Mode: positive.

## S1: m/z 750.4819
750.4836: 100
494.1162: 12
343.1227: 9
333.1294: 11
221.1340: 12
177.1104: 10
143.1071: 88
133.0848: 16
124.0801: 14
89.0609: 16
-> Fragments with one fitting formula: 143.1071 C8H15O2+. RT = 4.6 min

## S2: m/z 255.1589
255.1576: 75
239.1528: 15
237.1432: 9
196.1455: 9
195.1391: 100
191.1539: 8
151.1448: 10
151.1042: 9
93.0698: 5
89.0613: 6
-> Tentative composition C14H23O4+. RT = 4.6 min

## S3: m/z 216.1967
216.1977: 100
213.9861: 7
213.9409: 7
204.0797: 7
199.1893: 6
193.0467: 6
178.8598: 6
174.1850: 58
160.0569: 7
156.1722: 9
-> Precursor loses C2H2O to 174.1850. Fragments with one fitting formula: 174.1850 C10H24NO+. RT = 4.6 min

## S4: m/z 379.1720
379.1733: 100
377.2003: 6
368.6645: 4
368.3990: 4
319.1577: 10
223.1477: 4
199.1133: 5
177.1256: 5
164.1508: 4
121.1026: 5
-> Composition C18H28NaO7+; not identified further. A better scan would help confirm this. RT = 4.7 min

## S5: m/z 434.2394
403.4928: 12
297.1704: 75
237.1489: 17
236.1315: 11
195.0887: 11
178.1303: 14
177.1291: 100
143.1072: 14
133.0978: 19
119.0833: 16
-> Tentative composition C20H36NO9+. A better scan would help confirm this. RT = 4.7 min

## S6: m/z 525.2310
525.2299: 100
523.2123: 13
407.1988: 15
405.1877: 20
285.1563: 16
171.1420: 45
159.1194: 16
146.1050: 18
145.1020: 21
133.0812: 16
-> Tentative composition C24H38NaO11+. A better scan would help confirm this. RT = 4.7 min

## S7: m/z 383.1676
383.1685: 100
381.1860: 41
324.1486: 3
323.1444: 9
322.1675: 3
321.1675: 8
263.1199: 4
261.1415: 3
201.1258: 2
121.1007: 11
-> Ion C17H28NaO8+, likely [M+Na]+ of C17H28O8; structure open. RT = 4.8 min

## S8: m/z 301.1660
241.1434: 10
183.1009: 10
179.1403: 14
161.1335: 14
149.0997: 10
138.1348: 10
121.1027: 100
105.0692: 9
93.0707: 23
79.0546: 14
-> Composition C15H25O6+; not identified further. A better scan would help confirm this. Some main peaks are unassigned, so the spectrum may be mixed. RT = 4.8 min

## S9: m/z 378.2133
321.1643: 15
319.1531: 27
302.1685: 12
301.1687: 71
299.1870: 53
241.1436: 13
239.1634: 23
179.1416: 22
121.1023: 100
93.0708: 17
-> Tentative composition C17H32NO8+. A better scan would help confirm this. RT = 4.8 min

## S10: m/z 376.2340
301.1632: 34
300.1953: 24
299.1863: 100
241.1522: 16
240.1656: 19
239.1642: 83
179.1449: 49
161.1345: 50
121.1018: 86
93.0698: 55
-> Ion C18H34NO7+, likely [M+NH4]+ of C18H30O7; structure open. A better scan would help confirm this. RT = 4.8 min.
Peak assignments: 93.0698 C7H9+ | 121.1018 C9H13+ | 239.1642 C14H23O3+ | 299.1863 C16H27O5+ (loss of C2H7NO2) | 301.1632 C15H25O6+ (loss of C3H9NO)

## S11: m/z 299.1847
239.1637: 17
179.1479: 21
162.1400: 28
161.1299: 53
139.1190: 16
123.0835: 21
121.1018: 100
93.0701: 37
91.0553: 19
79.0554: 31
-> Composition C16H27O5+; not identified further. RT = 4.8 min

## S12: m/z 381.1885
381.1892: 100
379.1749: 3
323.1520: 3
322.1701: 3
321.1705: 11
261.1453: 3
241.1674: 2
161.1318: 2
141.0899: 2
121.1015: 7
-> Tentative composition C18H30NaO7+. A better scan would help confirm this. RT = 4.8 min.
Peak assignments: 121.1015 C9H13+ | 141.0899 C8H13O2+ | 161.1318 C12H17+ | 261.1453 C14H22NaO3+ | 321.1705 C18H25O5+ (loss of H5NaO2) | 381.1892 precursor

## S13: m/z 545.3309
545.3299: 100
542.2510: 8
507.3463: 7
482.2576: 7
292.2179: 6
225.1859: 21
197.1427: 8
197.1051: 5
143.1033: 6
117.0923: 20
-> Tentative composition C31H46NO7+. What was isolated is the M+1 isotope of that ion. RT = 4.8 min

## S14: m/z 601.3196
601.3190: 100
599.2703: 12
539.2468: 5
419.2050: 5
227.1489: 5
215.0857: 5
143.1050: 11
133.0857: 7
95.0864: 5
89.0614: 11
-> Fragments with one fitting formula: 95.0864 C7H11+. RT = 4.9 min

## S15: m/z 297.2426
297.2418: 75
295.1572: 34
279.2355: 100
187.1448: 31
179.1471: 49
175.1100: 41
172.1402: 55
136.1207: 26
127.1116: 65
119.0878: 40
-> Tentative composition C18H33O3+. Some main peaks are unassigned, so the spectrum may be mixed. RT = 4.9 min

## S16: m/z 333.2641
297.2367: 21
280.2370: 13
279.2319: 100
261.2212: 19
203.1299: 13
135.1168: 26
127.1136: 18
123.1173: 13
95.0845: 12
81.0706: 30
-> Ion C18H37O5+, likely [M+H]+ of C18H36O5; structure open. A better scan would help confirm this. RT = 4.9 min.
Peak assignments: 81.0706 C6H9+ | 95.0845 C7H11+ | 123.1173 C9H15+ | 135.1168 C10H15+ | 261.2212 C18H29O+ (loss of H8O4) | 279.2319 C18H31O2+ (loss of 3 H2O)

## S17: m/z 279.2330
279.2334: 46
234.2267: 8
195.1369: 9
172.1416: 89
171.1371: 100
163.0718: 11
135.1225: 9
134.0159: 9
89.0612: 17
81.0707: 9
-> Tentative composition C18H31O2+. A better scan would help confirm this. RT = 4.9 min

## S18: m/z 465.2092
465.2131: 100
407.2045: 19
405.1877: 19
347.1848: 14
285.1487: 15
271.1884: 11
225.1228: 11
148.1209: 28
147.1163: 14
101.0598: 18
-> Precursor loses C2H4O2 to 405.1877. Fragments with one fitting formula: 147.1163 C11H15+, 101.0598 C5H9O2+. RT = 4.9 min

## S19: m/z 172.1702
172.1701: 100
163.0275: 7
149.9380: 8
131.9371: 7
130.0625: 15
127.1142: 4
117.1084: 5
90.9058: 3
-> Tentative composition C10H22NO+. RT = 4.9 min

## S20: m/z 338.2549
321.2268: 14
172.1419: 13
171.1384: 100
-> Tentative composition C16H36NO6+. This ion alone may not settle the call. RT = 5.0 min.
Peak assignments: 171.1384 C10H19O2+ | 321.2268 C16H33O6+ (loss of NH3)

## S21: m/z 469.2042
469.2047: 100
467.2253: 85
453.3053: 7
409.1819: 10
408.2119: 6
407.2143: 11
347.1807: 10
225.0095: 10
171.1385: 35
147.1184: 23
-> Tentative composition C21H34NaO10+. A better scan would help confirm this. RT = 5.0 min

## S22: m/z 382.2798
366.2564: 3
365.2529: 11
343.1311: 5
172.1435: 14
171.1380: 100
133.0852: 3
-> Ion C18H40NO7+, likely [M+NH4]+ of C18H36O7; structure open. A better scan would help confirm this. RT = 5.0 min.
Peak assignments: 171.1380 C10H19O2+ | 365.2529 C18H37O7+ (loss of NH3)
Chance of each structure for C18H36O7 [M+NH4]+: CCCCCCCC(=O)OCCOCCOCCOCCOCCO (0.42) | other (0.58)

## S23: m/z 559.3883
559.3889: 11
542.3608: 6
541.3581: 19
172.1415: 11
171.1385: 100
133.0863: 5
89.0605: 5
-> Fragments with one fitting formula: 171.1385 C10H19O2+. RT = 5.1 min

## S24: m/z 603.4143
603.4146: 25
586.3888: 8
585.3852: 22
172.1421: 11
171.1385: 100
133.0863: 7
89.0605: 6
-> Fragments with one fitting formula: 171.1385 C10H19O2+, 89.0605 C4H9O2+. RT = 5.1 min

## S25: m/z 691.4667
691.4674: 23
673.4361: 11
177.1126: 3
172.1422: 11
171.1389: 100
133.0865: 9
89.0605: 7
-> Tentative composition C32H68NO14+. What was isolated is the M+1 isotope of that ion. RT = 5.1 min

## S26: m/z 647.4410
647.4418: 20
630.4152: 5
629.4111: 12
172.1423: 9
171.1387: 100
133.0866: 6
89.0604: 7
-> Fragments with one fitting formula: 89.0604 C4H9O2+. RT = 5.1 min

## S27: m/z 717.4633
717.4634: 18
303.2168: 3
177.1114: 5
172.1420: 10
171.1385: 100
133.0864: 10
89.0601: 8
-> [M+H]+ of C34H68O15, probably CCCCCCCC(=O)OCCOCCOCCOCCOCCOCCOCCOCCOCCOCCOCCOCCOCCO. Likely class: Fatty Acyls. RT = 5.1 min.
Peak assignments: 89.0601 C4H9O2+ from *CCOCCO | 171.1385 C10H19O2+ from *CCOC(=O)CCCCCCC | 717.4634 precursor
Chance of each structure for C34H68O15 [M+H]+: CCCCCCCC(=O)OCCOCCOCCOCCOCCOCCOCCOCCOCCOCCOCCOCCOCCO (0.75) | other (0.25)

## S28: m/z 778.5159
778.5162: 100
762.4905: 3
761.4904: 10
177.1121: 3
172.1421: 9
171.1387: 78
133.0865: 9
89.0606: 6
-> Composition C36H76NO16+; not identified further. This ion alone may not settle the call. RT = 5.2 min

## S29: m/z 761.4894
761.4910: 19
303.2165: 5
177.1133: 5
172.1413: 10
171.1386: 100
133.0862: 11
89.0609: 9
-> [M+H]+ of C36H72O16; best candidate, uncertain: CCCCCCCC(=O)OCCOCCOCCOCCOCCOCCOCCOCCOCCOCCOCCOCCOCCOCCO. Likely class: Fatty Acyls. RT = 5.2 min.
Peak assignments: 171.1386 C10H19O2+ | 303.2165 C16H31O5+ | 761.4910 precursor
Chance of each structure for C36H72O16 [M+H]+: CCCCCCCC(=O)OCCOCCOCCOCCOCCOCCOCCOCCOCCOCCOCCOCCOCCOCCO (0.70) | CCCCC(CC)C(=O)OCCOCCOCCOCCOCCOCCOCCOCCOCCOCCOCCOCCOCCOCCO (0.06) | other (0.24)

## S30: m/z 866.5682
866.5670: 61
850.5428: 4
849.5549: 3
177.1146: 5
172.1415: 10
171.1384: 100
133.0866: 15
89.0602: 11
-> [M+NH4]+ of C40H80O18, probably CCCCCCCC(=O)OCCOCCOCCOCCOCCOCCOCCOCCOCCOCCOCCOCCOCCOCCOCCOCCO. Likely class: Fatty Acyls. RT = 5.2 min.
Peak assignments: 89.0602 C4H9O2+ from *CCOCCO | 171.1384 C10H19O2+ from *CCOC(=O)CCCCCCC | 866.5670 precursor
Chance of each structure for C40H80O18 [M+NH4]+: CCCCCCCC(=O)OCCOCCOCCOCCOCCOCCOCCOCCOCCOCCOCCOCCOCCOCCOCCOCCO (0.72) | other (0.28)

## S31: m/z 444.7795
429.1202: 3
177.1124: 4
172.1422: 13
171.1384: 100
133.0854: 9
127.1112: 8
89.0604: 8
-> Fragments with one fitting formula: 171.1384 C10H19O2+, 89.0604 C4H9O2+. RT = 5.2 min

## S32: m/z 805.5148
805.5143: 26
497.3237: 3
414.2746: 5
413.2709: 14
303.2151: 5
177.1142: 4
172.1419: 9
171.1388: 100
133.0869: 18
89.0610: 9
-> Tentative composition C38H77O17+. A better scan would help confirm this. RT = 5.2 min

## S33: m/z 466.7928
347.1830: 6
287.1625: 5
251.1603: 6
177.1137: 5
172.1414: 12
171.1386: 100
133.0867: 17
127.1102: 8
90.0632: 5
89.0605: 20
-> Fragments with one fitting formula: 171.1386 C10H19O2+, 89.0605 C4H9O2+. Possible markers: 89.0605 (polyethylene glycol unit). RT = 5.2 min

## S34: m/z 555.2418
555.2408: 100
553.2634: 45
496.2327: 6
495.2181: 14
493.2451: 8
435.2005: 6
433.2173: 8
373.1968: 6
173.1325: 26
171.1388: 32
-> Tentative composition C25H40NaO12+. This ion alone may not settle the call. RT = 5.2 min

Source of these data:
Organism: Homo sapiens
Acquired on: maXis
Preparation in this study: Dry fecal swabs extracted in 90% ethanol, resuspended in 50% methanol; reverse-phase C18 LC, positive electrospray, qTOF (maXis).
Study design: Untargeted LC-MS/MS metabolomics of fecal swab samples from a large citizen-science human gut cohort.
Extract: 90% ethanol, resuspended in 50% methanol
Clinical group: unhealthy (not otherwise specified)
Material: feces
Study: AmericanGut3K dataset
Repository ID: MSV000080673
